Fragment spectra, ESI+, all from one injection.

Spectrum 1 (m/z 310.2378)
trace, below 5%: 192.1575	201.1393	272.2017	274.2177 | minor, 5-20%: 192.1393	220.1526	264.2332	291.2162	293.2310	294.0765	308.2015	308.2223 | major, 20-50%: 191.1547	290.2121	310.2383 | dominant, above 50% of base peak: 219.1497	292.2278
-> Losses from the precursor: H2O to 292.2278. Ion formula probably C18H32NO3+. Much of the strong signal is not assigned to this ion. It comes off at 733 s.

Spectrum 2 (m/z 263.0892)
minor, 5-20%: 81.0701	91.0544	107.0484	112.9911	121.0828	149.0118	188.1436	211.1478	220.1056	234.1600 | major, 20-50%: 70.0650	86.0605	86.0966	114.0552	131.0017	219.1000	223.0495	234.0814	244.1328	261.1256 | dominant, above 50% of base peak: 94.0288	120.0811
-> Losses from the precursor: CO2 to 219.1000. Fragments with one fitting formula: 120.0811 C8H10N+, 94.0288 C5H4NO+, 86.0966 C5H12N+. Possible markers: 120.0811 (phenylalanine immonium), 86.0966 (leucine or isoleucine immonium). Formula: undetermined. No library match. It comes off at 770 s.

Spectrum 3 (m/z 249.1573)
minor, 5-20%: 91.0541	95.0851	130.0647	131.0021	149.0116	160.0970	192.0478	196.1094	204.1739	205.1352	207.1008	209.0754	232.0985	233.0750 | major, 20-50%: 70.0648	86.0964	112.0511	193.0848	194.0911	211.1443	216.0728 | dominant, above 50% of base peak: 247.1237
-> The ion is C12H22N2NaO2+. Another ion of the same compound would help confirm this. Much of the strong signal is not assigned to this ion. It comes off at 706 s.

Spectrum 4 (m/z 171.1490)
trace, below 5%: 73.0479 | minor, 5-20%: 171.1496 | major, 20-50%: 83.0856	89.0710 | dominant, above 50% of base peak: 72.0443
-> Fragment formulas: 89.0710 C3H9N2O+, 83.0856 C6H11+, 72.0443 C3H6NO+. C9H19N2O+; most likely C9H18N2O as [M+H]+. No structure assigned. It comes off at 723 s.
Chance of each structure for C9H18N2O [M+H]+: 3-Cyclohexyl-1,1-dimethylurea, CN(C)C(=O)NC1CCCCC1: 0.28; not listed: 0.72

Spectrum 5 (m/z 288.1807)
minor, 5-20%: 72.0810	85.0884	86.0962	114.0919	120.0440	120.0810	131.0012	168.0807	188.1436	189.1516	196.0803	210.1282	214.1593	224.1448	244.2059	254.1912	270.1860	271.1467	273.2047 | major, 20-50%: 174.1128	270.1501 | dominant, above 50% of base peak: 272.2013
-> Ion formula probably C14H26NO5+. The call may need more than this one scan. Much of the strong signal is not assigned to this ion. It comes off at 713 s.

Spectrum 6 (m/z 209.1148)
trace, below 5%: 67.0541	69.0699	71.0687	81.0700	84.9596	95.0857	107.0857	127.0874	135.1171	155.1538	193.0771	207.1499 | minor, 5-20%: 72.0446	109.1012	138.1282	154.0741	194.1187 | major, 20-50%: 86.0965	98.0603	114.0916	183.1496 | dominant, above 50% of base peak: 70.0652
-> Fragments with one fitting formula: 114.0916 C6H12NO+, 86.0965 C5H12N+, 70.0652 C4H8N+. Possible markers: 86.0965 (leucine or isoleucine immonium), 70.0652 (proline immonium). Formula: undetermined. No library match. It comes off at 799 s.

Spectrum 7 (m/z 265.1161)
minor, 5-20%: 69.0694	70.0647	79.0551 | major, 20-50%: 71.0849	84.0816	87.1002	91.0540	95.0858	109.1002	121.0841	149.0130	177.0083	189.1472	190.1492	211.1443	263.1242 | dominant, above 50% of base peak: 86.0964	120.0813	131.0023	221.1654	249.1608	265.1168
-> Fragments with one fitting formula: 120.0813 C8H10N+, 91.0540 C7H7+, 86.0964 C5H12N+. Possible markers: 120.0813 (phenylalanine immonium), 91.0540 (benzyl or tropylium), 86.0964 (leucine or isoleucine immonium). Formula: undetermined. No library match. It comes off at 736 s.

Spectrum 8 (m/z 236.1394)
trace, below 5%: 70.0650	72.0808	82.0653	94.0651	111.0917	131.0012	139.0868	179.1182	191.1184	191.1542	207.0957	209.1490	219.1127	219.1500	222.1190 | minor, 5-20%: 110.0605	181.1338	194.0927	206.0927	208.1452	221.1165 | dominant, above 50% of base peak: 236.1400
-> Losses from the precursor: CO to 208.1452, C3H6 to 194.0927, CH3NO to 191.1184. Assigned ions: 208.1452 C11H18N3O+, 206.0927 C10H12N3O2+, 194.0927 C9H12N3O2+, 191.1184 C11H15N2O+, 181.1338 C10H17N2O+, 110.0605 C6H8NO+. C12H18N3O2+; most likely C12H17N3O2 as [M+H]+. No structure assigned. It comes off at 744 s.

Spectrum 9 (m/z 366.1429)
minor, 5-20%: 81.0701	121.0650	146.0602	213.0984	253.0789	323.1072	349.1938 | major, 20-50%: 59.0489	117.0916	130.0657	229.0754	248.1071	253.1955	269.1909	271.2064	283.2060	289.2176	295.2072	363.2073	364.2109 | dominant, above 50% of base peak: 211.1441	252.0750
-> Fragments with one fitting formula: 130.0657 C9H8N+, 117.0916 C6H13O2+, 59.0489 C3H7O+. Possible markers: 130.0657 (indole methylene). Formula: undetermined. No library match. It comes off at 758 s.

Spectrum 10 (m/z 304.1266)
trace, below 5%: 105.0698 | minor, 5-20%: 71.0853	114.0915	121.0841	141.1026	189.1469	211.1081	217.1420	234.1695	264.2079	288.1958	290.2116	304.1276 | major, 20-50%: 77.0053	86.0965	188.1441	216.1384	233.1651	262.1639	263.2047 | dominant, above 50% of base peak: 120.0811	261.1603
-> Fragments with one fitting formula: 141.1026 C7H13N2O+, 120.0811 C8H10N+, 86.0965 C5H12N+. Possible markers: 120.0811 (phenylalanine immonium), 86.0965 (leucine or isoleucine immonium). Formula: undetermined. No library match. It comes off at 721 s.

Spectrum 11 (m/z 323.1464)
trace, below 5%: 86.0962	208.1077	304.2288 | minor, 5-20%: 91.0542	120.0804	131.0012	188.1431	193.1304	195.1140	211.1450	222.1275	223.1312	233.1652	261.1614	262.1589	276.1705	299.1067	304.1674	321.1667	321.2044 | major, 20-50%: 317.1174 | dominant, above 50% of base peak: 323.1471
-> Fragments with one fitting formula: 120.0804 C8H10N+, 91.0542 C7H7+, 86.0962 C5H12N+. Possible markers: 120.0804 (phenylalanine immonium), 91.0542 (benzyl or tropylium), 86.0962 (leucine or isoleucine immonium). Formula: undetermined. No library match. It comes off at 731 s.

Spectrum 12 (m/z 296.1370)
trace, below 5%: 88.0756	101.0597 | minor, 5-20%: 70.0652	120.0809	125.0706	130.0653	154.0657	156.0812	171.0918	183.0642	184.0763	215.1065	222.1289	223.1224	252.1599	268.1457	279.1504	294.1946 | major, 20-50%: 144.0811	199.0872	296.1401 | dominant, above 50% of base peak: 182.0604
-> Fragments with one fitting formula: 171.0918 C11H11N2+, 144.0811 C10H10N+, 120.0809 C8H10N+. Possible markers: 120.0809 (phenylalanine immonium). Formula: undetermined. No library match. It comes off at 785 s.

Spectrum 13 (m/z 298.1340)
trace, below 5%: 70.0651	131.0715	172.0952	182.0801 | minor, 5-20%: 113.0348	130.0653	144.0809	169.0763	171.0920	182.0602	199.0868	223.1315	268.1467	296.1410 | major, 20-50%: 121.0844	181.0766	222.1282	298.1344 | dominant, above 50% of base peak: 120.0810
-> C20H16N3+; most likely C20H15N3 as [M+H]+. No structure assigned. This scan alone may not settle the call. It comes off at 761 s.
Chance of each structure for C20H15N3 [M+H]+: 1-(1H-indol-3-ylmethyl)-9H-pyrido[3,4-b]indole, c1ccc2c(Cc3nccc4c3[nH]c3ccccc34)c[nH]c2c1: 0.32; 3-[5-(1H-indol-3-yl)-1H-pyrrol-2-yl]-1H-indole, c1ccc2c(-c3ccc(-c4c[nH]c5ccccc45)[nH]3)c[nH]c2c1: 0.04; 4-(indol-1-ylmethyl)-3H-pyrrolo[2,3-c]quinoline, c1ccc2c(c1)ccn2Cc1nc2ccccc2c2cc[nH]c12: 0.03; 2-[4-(1H-indol-2-yl)-1H-pyrrol-3-yl]-1H-indole, c1ccc2[nH]c(-c3c[nH]cc3-c3cc4ccccc4[nH]3)cc2c1: 0.03; not listed: 0.58

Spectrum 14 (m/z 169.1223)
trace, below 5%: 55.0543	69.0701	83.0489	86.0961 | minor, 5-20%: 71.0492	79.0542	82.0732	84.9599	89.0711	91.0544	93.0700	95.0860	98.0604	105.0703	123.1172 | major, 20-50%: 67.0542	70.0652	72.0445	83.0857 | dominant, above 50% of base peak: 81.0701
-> Fragments with one fitting formula: 83.0857 C6H11+, 81.0701 C6H9+, 67.0542 C5H7+. Formula: undetermined. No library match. It comes off at 803 s.

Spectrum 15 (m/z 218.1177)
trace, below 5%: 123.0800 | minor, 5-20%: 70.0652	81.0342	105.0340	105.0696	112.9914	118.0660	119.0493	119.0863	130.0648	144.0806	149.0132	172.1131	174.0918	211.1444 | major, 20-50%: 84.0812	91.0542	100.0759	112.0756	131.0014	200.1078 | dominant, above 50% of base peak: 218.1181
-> Losses from the precursor: H2O to 200.1078, CH2O2 to 172.1131. Main product ions: 200.1078 C13H14NO+, 91.0542 C7H7+. [M+H]+ of C13H15NO2; best candidate, uncertain: 1-phenacylpiperidin-2-one, O=C(CN1CCCCC1=O)c1ccccc1. It comes off at 759 s.
Chance of each structure for C13H15NO2 [M+H]+: 1-phenacylpiperidin-2-one, O=C(CN1CCCCC1=O)c1ccccc1: 0.67; not listed: 0.33

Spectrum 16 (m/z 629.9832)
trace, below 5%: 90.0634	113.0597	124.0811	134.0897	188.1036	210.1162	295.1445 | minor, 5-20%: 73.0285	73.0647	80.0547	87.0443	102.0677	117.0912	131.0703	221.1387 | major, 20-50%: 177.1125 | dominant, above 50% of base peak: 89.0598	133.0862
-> Fragments with one fitting formula: 133.0862 C6H13O3+, 89.0598 C4H9O2+, 87.0443 C4H7O2+. Possible markers: 133.0862 (polyethylene glycol unit), 89.0598 (polyethylene glycol unit). Formula: undetermined. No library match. It comes off at 772 s.

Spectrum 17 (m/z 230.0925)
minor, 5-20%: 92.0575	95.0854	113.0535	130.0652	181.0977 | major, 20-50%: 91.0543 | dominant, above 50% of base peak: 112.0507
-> Fragments: 130.0652 C9H8N+, 112.0507 C4H6N3O+, 91.0543 C7H7+. C12H12N3O2+; most likely C12H11N3O2 as [M+H]+. No structure assigned. It comes off at 755 s.
Chance of each structure for C12H11N3O2 [M+H]+: N-(2-oxo-1H-pyrimidin-6-yl)-2-phenylacetamide, O=C(Cc1ccccc1)Nc1ccnc(=O)[nH]1: 0.12; not listed: 0.88

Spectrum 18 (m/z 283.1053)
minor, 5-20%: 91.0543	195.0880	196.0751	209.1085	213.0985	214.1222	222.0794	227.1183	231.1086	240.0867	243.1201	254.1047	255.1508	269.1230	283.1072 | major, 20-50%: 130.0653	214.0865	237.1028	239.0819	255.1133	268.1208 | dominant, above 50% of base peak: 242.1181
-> Reads as calcium adduct ion (CaC10H22NO4Na+). It comes off at 740 s.

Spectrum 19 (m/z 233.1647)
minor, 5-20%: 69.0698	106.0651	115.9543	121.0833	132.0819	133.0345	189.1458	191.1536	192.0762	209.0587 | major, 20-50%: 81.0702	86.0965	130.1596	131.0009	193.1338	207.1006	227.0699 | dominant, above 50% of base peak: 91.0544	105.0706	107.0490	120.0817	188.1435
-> Losses from the precursor: C2H2O to 191.1536, CH3NO to 188.1435. Peaks explained: 188.1435 C13H18N+, 107.0490 C7H7O+, 91.0544 C7H7+. Ion formula probably C14H21N2O+. It comes off at 719 s.

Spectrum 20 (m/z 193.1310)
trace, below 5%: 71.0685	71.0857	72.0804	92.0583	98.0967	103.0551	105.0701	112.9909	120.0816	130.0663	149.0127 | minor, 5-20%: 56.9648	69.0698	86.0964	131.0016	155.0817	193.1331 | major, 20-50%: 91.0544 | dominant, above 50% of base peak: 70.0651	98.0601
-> C9H18N2NaO+; most likely C9H18N2O as [M+Na]+. No structure assigned. Another ion of the same compound would help confirm this. It comes off at 728 s.

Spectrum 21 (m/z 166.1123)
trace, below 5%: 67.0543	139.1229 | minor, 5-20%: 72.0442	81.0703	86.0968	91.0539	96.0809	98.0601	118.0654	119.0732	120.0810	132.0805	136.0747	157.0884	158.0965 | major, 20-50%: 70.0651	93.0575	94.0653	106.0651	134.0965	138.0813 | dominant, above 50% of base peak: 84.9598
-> Losses from the precursor: C2H4 to 138.0813. Fragments with one fitting formula: 120.0810 C8H10N+, 86.0968 C5H12N+. Formula: undetermined. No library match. It comes off at 789 s.

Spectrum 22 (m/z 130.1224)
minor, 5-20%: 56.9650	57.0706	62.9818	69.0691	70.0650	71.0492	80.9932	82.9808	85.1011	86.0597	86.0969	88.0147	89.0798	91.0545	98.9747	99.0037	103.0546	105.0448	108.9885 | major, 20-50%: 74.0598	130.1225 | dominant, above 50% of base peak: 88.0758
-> Losses from the precursor: C3H6 to 88.0758, C4H8 to 74.0598, C3H9N to 71.0492. Ion formula probably C7H16NO+. The call may need more than this one scan. It comes off at 730 s.
Chance of each structure for C7H15NO [M+H]+: Heptanamide, CCCCCCC(N)=O: 0.45; not listed: 0.55

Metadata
Mass spectrometer: maXis
Preparation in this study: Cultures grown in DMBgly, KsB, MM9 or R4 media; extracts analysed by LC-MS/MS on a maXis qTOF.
Run type: medium control
Medium: KsB
Study: Dataset Creation from GNPS Molcular Networking - Pseudomonas, streptomycetes, and Nocardia spp.
MassIVE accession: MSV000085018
